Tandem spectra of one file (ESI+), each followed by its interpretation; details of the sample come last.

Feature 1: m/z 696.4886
strong (>30%): 99.044 [C5H7O2+] 95.086 [C7H11+] 87.044 [C4H7O2+]
medium (5-30%): 566.430 452.358 [C23H50NO7+] 393.322 [C21H45O6+] 228.197 [C13H26NO2+] 157.086 [C8H13O3+] 149.133 143.070 [C7H11O3+] 137.096 133.101 133.086 125.097 [C8H13O+] 123.117 123.080 121.101 119.086 [C9H11+] 115.075 [C6H11O2+] 113.060 [C6H9O2+] 111.081 [C7H11O+] 109.101 [C8H13+] 109.065 [C7H9O+] 107.086 [C8H11+] 101.060 [C5H9O2+] 97.101 [C7H13+] 97.065 [C6H9O+] 95.049 [C6H7O+] 93.070 [C7H9+] 89.060 [C4H9O2+] 85.101 [C6H13+] 85.076 85.065 [C5H9O+] 83.086 [C6H11+] 83.049 [C5H7O+] 81.070 [C6H9+]
Call: Ion formula probably C35H70NO12+. This spectrum alone may not be enough to confirm it. Elutes at 11.4 min.
Candidates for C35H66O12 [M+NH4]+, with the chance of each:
CCCCCCCCCCCC(=O)OCCOCCOCCOCCOCCOCCOCCOC(=O)CCCCCCCC(=O)O (in silico) 9%
C#CCOCCOCCOCCOCCOCCOCCOCCOCCOCCOCCOC(=O)CCCCCCCCCCC 3%
something else 88%

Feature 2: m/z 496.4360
strong (>30%): 228.196 [C13H26NO2+] 193.159 [C13H21O+] 175.148 [C13H19+] 95.085 [C7H11+]
medium (5-30%): 229.179 [C13H25O3+] 211.169 [C13H23O2+] 151.148 [C11H19+] 149.133 [C11H17+] 147.117 [C11H15+] 135.117 [C10H15+] 133.101 123.117 121.101 119.086 [C9H11+] 111.080 [C7H11O+] 109.101 [C8H13+] 107.086 [C8H11+] 97.101 [C7H13+] 97.065 [C6H9O+] 83.086 [C6H11+] 81.070 [C6H9+]
weak (<5%): 210.186 [C13H24NO+] 137.096 123.080 111.117 [C8H15+] 93.070 [C7H9+]
Call: Ion formula probably C30H58NO4+. Elutes at 11.4 min.

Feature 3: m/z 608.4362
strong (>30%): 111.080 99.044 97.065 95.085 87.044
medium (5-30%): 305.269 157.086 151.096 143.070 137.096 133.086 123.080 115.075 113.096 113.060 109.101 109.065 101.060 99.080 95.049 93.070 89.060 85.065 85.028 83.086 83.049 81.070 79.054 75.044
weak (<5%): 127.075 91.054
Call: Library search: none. Formula candidates: C31H62NO10+, score 0.75. Top candidate: [M+NH4]+ of C31H58O10. Assuming C31H62NO10+: fragments: 305.269 C17H37O4+, 157.086 C8H13O3+, 151.096 C6H15O4+, 143.070 C7H11O3+, 127.075 C7H11O2+, 115.075 C6H11O2+, 113.096 C7H13O+, 113.060 C6H9O2+, 111.080 C7H11O+, 109.101 C8H13+, 109.065 C7H9O+, 101.060 C5H9O2+, 99.080 C6H11O+, 99.044 C5H7O2+, 97.065 C6H9O+, 95.085 C7H11+, 95.049 C6H7O+, 93.070 C7H9+, 91.054 C7H7+, 89.060 C4H9O2+, 87.044 C4H7O2+, 85.065 C5H9O+, 85.028 C4H5O2+, 83.086 C6H11+, 83.049 C5H7O+, 81.070 C6H9+, 79.054 C6H7+, 75.044 C3H7O2+. Elutes at 11.5 min.

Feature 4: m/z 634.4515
strong (>30%): 151.112 [C10H15O+] 123.117 113.060 [C6H9O2+] 111.080 [C7H11O+] 109.101 [C8H13+] 99.044 [C5H7O2+] 97.065 [C6H9O+] 95.086 [C7H11+]
medium (5-30%): 349.295 [C19H41O5+] 195.139 [C12H19O2+] 169.122 [C10H17O2+] 141.091 [C8H13O2+] 139.076 [C8H11O2+] 137.096 135.080 [C9H11O+] 133.101 127.111 [C8H15O+] 125.096 [C8H13O+] 123.081 121.101 119.086 [C9H11+] 115.075 [C6H11O2+] 109.065 [C7H9O+] 107.086 [C8H11+] 101.059 [C5H9O2+] 99.080 [C6H11O+] 95.049 [C6H7O+] 93.070 [C7H9+] 89.060 [C4H9O2+] 87.044 [C4H7O2+] 85.076 85.065 [C5H9O+] 83.086 [C6H11+] 83.049 [C5H7O+] 81.070 [C6H9+] 79.054 [C6H7+]
Call: [M+NH4]+ of C33H60O10; best candidate, uncertain: Nonoxynol-9, CCCCCCCCCc1ccc(OCCOCCOCCOCCOCCOCCOCCOCCOCCO)cc1. This scan alone may not settle the call. Elutes at 11.5 min.
Candidates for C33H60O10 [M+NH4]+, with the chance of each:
Nonoxynol-9, CCCCCCCCCc1ccc(OCCOCCOCCOCCOCCOCCOCCOCCOCCO)cc1 50%
CCCCCCC(C)(C)c1ccc(OCCOCCOCCOCCOCCOCCOCCOCCOCCO)cc1 7%
CCC(C)CC(C)(CC)c1ccc(OCCOCCOCCOCCOCCOCCOCCOCCOCCO)cc1 5%
CCC(C)CCC(CC)c1ccc(OCCOCCOCCOCCOCCOCCOCCOCCOCCO)cc1 5%
something else 33%

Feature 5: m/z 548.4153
strong (>30%): 235.169 [C15H23O2+] 227.164 [C13H23O3+] 227.130 [C15H17NO+•] 123.080 113.060 [C6H9O2+] 111.080 [C7H11O+] 111.044 [C6H7O2+] 107.086 [C8H11+] 101.060 [C5H9O2+] 97.065 [C6H9O+] 95.086 [C7H11+] 89.060
medium (5-30%): 183.101 [C10H15O3+] 153.091 [C9H13O2+] 151.112 [C10H15O+] 151.098 137.133 [C10H17+] 137.096 133.101 125.096 [C8H13O+] 123.117 121.102 119.086 [C9H11+] 109.101 [C8H13+] 109.065 [C7H9O+] 107.070 [C4H11O3+] 105.070 [C8H9+] 99.080 [C6H11O+] 99.044 [C5H7O2+] 97.101 [C7H13+] 93.070 [C7H9+] 87.044 [C4H7O2+] 85.065 [C5H9O+] 83.086 [C6H11+] 83.049 [C5H7O+] 81.070 [C6H9+]
Call: Ion formula probably C29H58NO8+. Another ion of the same compound would help confirm this. Elutes at 11.5 min.

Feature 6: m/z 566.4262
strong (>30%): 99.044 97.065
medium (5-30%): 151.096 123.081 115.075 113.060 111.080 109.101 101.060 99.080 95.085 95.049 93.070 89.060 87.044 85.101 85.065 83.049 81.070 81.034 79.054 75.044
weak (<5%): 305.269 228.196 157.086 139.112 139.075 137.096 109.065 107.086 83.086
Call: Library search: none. Formula candidates: C29H60NO9+, score 0.81. Top candidate: [M+NH4]+ of C29H56O9. Assuming C29H60NO9+: assigned ions: 305.269 C17H37O4+, 228.196 C13H26NO2+, 157.086 C8H13O3+, 151.096 C6H15O4+, 139.112 C9H15O+, 139.075 C8H11O2+, 115.075 C6H11O2+, 113.060 C6H9O2+, 111.080 C7H11O+, 109.101 C8H13+, 109.065 C7H9O+, 107.086 C8H11+, 101.060 C5H9O2+, 99.080 C6H11O+, 99.044 C5H7O2+, 97.065 C6H9O+, 95.085 C7H11+, 95.049 C6H7O+, 93.070 C7H9+, 89.060 C4H9O2+, 87.044 C4H7O2+, 85.101 C6H13+, 85.065 C5H9O+, 83.086 C6H11+, 83.049 C5H7O+, 81.070 C6H9+, 81.034 C5H5O+, 79.054 C6H7+, 75.044 C3H7O2+. Elutes at 11.5 min.

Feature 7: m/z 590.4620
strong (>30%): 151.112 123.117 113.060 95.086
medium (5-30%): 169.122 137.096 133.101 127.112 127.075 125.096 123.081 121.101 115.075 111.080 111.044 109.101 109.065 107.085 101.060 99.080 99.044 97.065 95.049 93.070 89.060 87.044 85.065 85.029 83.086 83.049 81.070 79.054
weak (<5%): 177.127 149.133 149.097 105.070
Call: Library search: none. Formula candidates: C32H64NO8+, score 0.89. Top candidate: [M+NH4]+ of C32H60O8. Assuming C32H64NO8+: peaks explained: 177.127 C12H17O+, 169.122 C10H17O2+, 151.112 C10H15O+, 149.133 C11H17+, 149.097 C10H13O+, 127.112 C8H15O+, 127.075 C7H11O2+, 125.096 C8H13O+, 115.075 C6H11O2+, 113.060 C6H9O2+, 111.080 C7H11O+, 111.044 C6H7O2+, 109.101 C8H13+, 109.065 C7H9O+, 107.085 C8H11+, 105.070 C8H9+, 101.060 C5H9O2+, 99.080 C6H11O+, 99.044 C5H7O2+, 97.065 C6H9O+, 95.086 C7H11+, 95.049 C6H7O+, 93.070 C7H9+, 87.044 C4H7O2+, 85.065 C5H9O+, 85.029 C4H5O2+, 83.086 C6H11+, 83.049 C5H7O+, 81.070 C6H9+, 79.054 C6H7+. Elutes at 11.5 min.

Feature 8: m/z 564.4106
strong (>30%): 113.060 [C6H9O2+] 111.080 [C7H11O+] 99.044 [C5H7O2+] 97.065 [C6H9O+] 95.085 [C7H11+] 93.070 [C7H9+] 85.065 [C5H9O+] 83.049 [C5H7O+]
medium (5-30%): 207.138 [C13H19O2+] 193.122 [C12H17O2+] 157.086 [C8H13O3+] 151.096 [C6H15O4+] 137.096 125.096 [C8H13O+] 123.081 121.101 115.075 [C6H11O2+] 113.096 [C7H13O+] 109.101 [C8H13+] 109.065 [C7H9O+] 107.085 [C8H11+] 107.070 [C4H11O3+] 101.060 [C5H9O2+] 99.081 [C6H11O+] 95.049 [C6H7O+] 91.054 [C7H7+] 89.060 [C4H9O2+] 87.044 [C4H7O2+] 83.085 [C6H11+] 81.070 [C6H9+] 79.054 [C6H7+] 75.044 [C3H7O2+]
weak (<5%): 261.243 [C15H33O3+] 243.158 [C13H23O4+] 147.117 [C11H15+] 127.075 [C7H11O2+]
Call: Ion formula probably C29H58NO9+. Another ion of the same compound would help confirm this. Elutes at 11.5 min.

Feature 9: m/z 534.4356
strong (>30%): 139.112 [C9H15O+] 121.101 113.060 [C6H9O2+] 111.117 [C8H15+] 101.060 [C5H9O2+] 97.065 [C6H9O+] 95.086 [C7H11+] 85.065 [C5H9O+]
medium (5-30%): 213.149 [C12H21O3+] 213.113 [C11H17O4+] 181.122 [C11H17O2+] 169.122 [C10H17O2+] 157.122 [C9H17O2+] 153.091 [C9H13O2+] 135.117 [C10H15+] 125.060 [C7H9O2+] 123.117 123.080 119.085 [C9H11+] 115.076 [C6H11O2+] 111.081 [C7H11O+] 109.101 [C8H13+] 109.065 [C7H9O+] 107.085 [C8H11+] 107.070 [C4H11O3+] 105.070 [C8H9+] 99.081 [C6H11O+] 99.044 [C5H7O2+] 97.101 [C7H13+] 95.049 [C6H7O+] 93.070 [C7H9+] 89.060 85.101 [C6H13+] 83.086 [C6H11+] 83.049 [C5H7O+] 81.070 [C6H9+]
Call: Ion formula probably C29H60NO7+. Another ion of the same compound would help confirm this. Elutes at 11.6 min.

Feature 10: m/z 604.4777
strong (>30%): 141.127 [C9H17O+] 123.117 123.081 121.101 111.080 [C7H11O+] 109.101 [C8H13+] 107.085 [C8H11+] 101.060 [C5H9O2+] 99.044 [C5H7O2+] 97.065 [C6H9O+] 95.086 [C7H11+] 83.086 [C6H11+] 81.070 [C6H9+]
medium (5-30%): 191.143 [C13H19O+] 181.158 [C12H21O+] 165.127 [C11H17O+] 163.148 [C12H19+] 151.097 [C6H15O4+] 149.132 [C11H17+] 147.117 [C11H15+] 139.112 [C9H15O+] 137.133 [C10H17+] 137.096 135.117 [C10H15+] 133.101 127.076 [C7H11O2+] 125.096 [C8H13O+] 119.086 [C9H11+] 115.075 [C6H11O2+] 113.060 [C6H9O2+] 109.065 [C7H9O+] 99.080 [C6H11O+] 97.101 [C7H13+] 93.070 [C7H9+] 89.060 85.065 [C5H9O+]
Call: Ion formula probably C33H66NO8+. Elutes at 11.6 min.
Candidates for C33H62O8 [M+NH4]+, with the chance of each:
PM-toxin B, CCCCCC(O)CC(=O)CCCCCC(O)CC(=O)CCCCCC(O)CC(=O)CCCCCC(O)CC(C)O 38%
something else 62%

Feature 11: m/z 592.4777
strong (>30%): 271.191 [C15H27O4+] 153.127 [C10H17O+] 151.097 [C6H15O4+] 135.117 [C10H15+] 113.060 [C6H9O2+] 111.080 [C7H11O+] 109.101 [C8H13+] 107.085 [C8H11+] 101.060 [C5H9O2+] 97.065 [C6H9O+] 95.086 [C7H11+] 89.060 83.086 [C6H11+]
medium (5-30%): 403.268 349.296 [C19H41O5+] 225.185 [C14H25O2+] 181.159 [C12H21O+] 163.148 [C12H19+] 133.101 133.086 127.112 [C8H15O+] 125.132 [C9H17+] 125.096 [C8H13O+] 123.117 123.080 121.101 115.075 [C6H11O2+] 111.117 [C8H15+] 99.080 [C6H11O+] 99.044 [C5H7O2+] 97.101 [C7H13+] 93.070 [C7H9+] 87.044 [C4H7O2+] 85.101 [C6H13+] 85.065 [C5H9O+] 81.070 [C6H9+]
Call: C32H66NO8+; most likely C32H62O8 as [M+NH4]+. No structure assigned. Elutes at 11.6 min.

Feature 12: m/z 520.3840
strong (>30%): 243.159 [C13H23O4+] 113.060 [C6H9O2+] 111.080 [C7H11O+] 99.044 [C5H7O2+] 95.086 [C7H11+] 93.070 [C7H9+] 85.065 [C5H9O+] 83.049 [C5H7O+]
medium (5-30%): 317.195 [C16H29O6+] 229.144 [C12H21O4+] 181.122 [C11H17O2+] 155.107 [C9H15O2+] 153.128 [C10H17O+] 149.096 [C10H13O+] 139.112 [C9H15O+] 137.096 125.096 [C8H13O+] 123.080 121.101 113.096 [C7H13O+] 109.101 [C8H13+] 107.085 [C8H11+] 101.060 [C5H9O2+] 99.080 [C6H11O+] 97.065 [C6H9O+] 95.049 [C6H7O+] 91.054 [C7H7+] 89.060 86.073 83.086 [C6H11+] 81.070 [C6H9+] 79.054 [C6H7+] 75.044 [C3H7O2+]
weak (<5%): 257.174 199.132 [C11H19O3+] 109.065 [C7H9O+]
Call: Ion formula probably C27H54NO8+. Another ion of the same compound would help confirm this. Elutes at 11.7 min.

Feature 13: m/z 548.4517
strong (>30%): 359.244 271.191 [C15H27O4+] 153.127 [C10H17O+] 135.117 [C10H15+] 125.096 [C8H13O+] 113.060 [C6H9O2+] 111.080 [C7H11O+] 109.101 [C8H13+] 101.060 [C5H9O2+] 95.086 [C7H11+] 89.060 83.086 [C6H11+] 81.070 [C6H9+]
medium (5-30%): 305.269 [C17H37O4+] 227.128 [C12H19O4+] 225.185 [C14H25O2+] 209.154 [C13H21O2+] 209.117 [C12H17O3+] 181.159 [C12H21O+] 153.091 [C9H13O2+] 151.096 [C6H15O4+] 133.101 127.112 [C8H15O+] 125.133 [C9H17+] 123.117 123.080 121.101 111.117 [C8H15+] 107.086 [C8H11+] 107.070 [C4H11O3+] 99.044 [C5H7O2+] 97.101 [C7H13+] 97.065 [C6H9O+] 93.070 [C7H9+] 85.101 [C6H13+] 85.065 [C5H9O+]
Call: C30H62NO7+; most likely C30H58O7 as [M+NH4]+. No structure assigned. Elutes at 11.7 min.

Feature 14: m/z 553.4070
strong (>30%): 325.235 [C17H34NaO4+]
medium (5-30%): 553.408 [C30H58NaO7+ (precursor)] 367.245 [C19H36NaO5+] 339.251 [C18H36NaO4+] 251.161 [C13H24NaO3+]
weak (<5%): 237.146 [C12H22NaO3+]
Call: C30H58NaO7+; most likely C30H58O7 as [M+Na]+. No structure assigned. Another ion of the same compound would help confirm this. Elutes at 11.7 min.

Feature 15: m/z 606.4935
strong (>30%): 123.117 101.060 [C5H9O2+] 83.086 [C6H11+] 81.070 [C6H9+]
medium (5-30%): 417.285 349.295 [C19H41O5+] 305.268 [C17H37O4+] 285.206 [C16H29O4+] 203.143 [C14H19O+] 185.133 [C14H17+] 167.143 [C11H19O+] 151.097 [C6H15O4+] 149.133 [C11H17+] 141.127 [C9H17O+] 133.086 125.096 [C8H13O+] 123.081 121.101 119.086 [C9H11+] 115.075 [C6H11O2+] 111.080 [C7H11O+] 109.101 [C8H13+] 107.086 [C8H11+] 99.081 [C6H11O+] 97.101 [C7H13+] 97.065 [C6H9O+] 95.085 [C7H11+] 93.070 [C7H9+] 89.060 87.044 [C4H7O2+] 85.101 [C6H13+] 85.065 [C5H9O+] 79.054 [C6H7+]
weak (<5%): 175.147 [C13H19+] 113.060 [C6H9O2+] 109.065 [C7H9O+]
Call: Ion formula probably C33H68NO8+. Another ion of the same compound would help confirm this. Elutes at 11.7 min.

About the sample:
Source given for the study: environmental samples
Mass spectrometer: Q Exactive
Run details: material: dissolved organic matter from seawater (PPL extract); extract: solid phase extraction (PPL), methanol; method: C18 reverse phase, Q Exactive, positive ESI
Data set: Lab ETNP 2017 and 2018
Accession: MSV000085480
